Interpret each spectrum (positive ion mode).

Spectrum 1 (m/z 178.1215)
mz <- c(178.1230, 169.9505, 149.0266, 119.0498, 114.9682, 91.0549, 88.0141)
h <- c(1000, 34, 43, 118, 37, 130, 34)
annotation <- c("precursor", NA, NA, "C8H7O+ loss of C3H9N", NA, "C7H7+ loss of C4H9NO", NA)
Result: Composition C11H16NO+; not identified further. This scan alone may not settle the call. (p = 0.94). Eluted at 1.9 min.
Possible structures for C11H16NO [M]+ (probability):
trimethyl(phenacyl)azanium, C[N+](C)(C)CC(=O)c1ccccc1 23%
(2-formylphenyl)methyl-trimethylazanium, C[N+](C)(C)Cc1ccccc1C=O 14%
[(E)-2-(4-hydroxyphenyl)ethenyl]-trimethylazanium, C[N+](C)(C)C=Cc1ccc(O)cc1 10%
trimethyl-(4-methylbenzoyl)azanium, Cc1ccc(C(=O)[N+](C)(C)C)cc1 4%
something else 49%

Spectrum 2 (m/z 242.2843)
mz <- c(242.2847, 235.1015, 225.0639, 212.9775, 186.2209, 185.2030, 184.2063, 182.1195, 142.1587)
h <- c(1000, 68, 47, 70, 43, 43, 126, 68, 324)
annotation <- c("precursor", NA, NA, NA, "C12H28N+ loss of C4H8", NA, "C12H26N+ loss of C4H10", NA, "C9H20N+ loss of C7H16")
Result: [M]+ of C16H36N, probably Tetrabutylammonium, CCCC[N+](CCCC)(CCCC)CCCC. This scan alone may not settle the call. (p = 0.85). Eluted at 4.5 min.
Possible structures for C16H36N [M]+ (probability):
Tetrabutylammonium, CCCC[N+](CCCC)(CCCC)CCCC 85%
something else 15%

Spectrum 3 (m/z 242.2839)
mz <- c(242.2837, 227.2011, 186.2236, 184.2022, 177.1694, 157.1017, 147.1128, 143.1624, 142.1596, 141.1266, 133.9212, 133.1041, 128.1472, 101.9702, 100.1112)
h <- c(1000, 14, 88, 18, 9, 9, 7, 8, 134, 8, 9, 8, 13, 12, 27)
annotation <- c("precursor", NA, NA, NA, NA, NA, NA, NA, "C9H20N+ loss of C7H16", NA, NA, NA, NA, NA, "C6H14N+ loss of C10H22")
Result: [M]+ of C16H36N, probably Tetrabutylammonium, CCCC[N+](CCCC)(CCCC)CCCC. This scan alone may not settle the call. (p = 0.88). Eluted at 4.8 min.
Possible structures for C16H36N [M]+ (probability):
Tetrabutylammonium, CCCC[N+](CCCC)(CCCC)CCCC 88%
something else 12%

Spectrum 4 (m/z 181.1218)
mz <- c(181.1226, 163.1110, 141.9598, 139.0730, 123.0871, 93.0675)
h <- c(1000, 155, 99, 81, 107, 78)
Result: Tentatively Dihydroactinidiolide, CC1(C)CCCC2(C)OC(=O)C=C12 or a related isomer (C11H16O2, [M+H]+). Eluted at 4.3 min.

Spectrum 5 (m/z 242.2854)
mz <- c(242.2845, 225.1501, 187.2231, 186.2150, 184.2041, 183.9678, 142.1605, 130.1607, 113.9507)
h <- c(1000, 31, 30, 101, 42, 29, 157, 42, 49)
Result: Composition C16H36N+; not identified further. This scan alone may not settle the call. Eluted at 4.5 min.

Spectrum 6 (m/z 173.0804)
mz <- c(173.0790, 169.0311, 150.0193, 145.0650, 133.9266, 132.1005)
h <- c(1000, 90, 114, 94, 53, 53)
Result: Ion formula probably C8H13O4+. Eluted at 2.3 min.

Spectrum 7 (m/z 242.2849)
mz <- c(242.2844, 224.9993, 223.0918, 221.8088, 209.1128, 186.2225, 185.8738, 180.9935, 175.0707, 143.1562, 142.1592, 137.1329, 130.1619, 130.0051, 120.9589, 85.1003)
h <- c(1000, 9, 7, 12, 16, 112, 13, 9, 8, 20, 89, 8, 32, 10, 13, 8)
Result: Composition C16H36N+; not identified further. Eluted at 4.5 min.

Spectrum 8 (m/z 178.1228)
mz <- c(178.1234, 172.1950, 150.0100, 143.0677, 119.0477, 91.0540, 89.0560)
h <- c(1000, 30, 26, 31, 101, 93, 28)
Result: Composition C11H16NO+; not identified further. Eluted at 2.0 min.

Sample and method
MS platform: maXis
Study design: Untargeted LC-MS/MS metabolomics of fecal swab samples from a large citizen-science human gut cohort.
Run type: blank
Data set: AmericanGut3K dataset
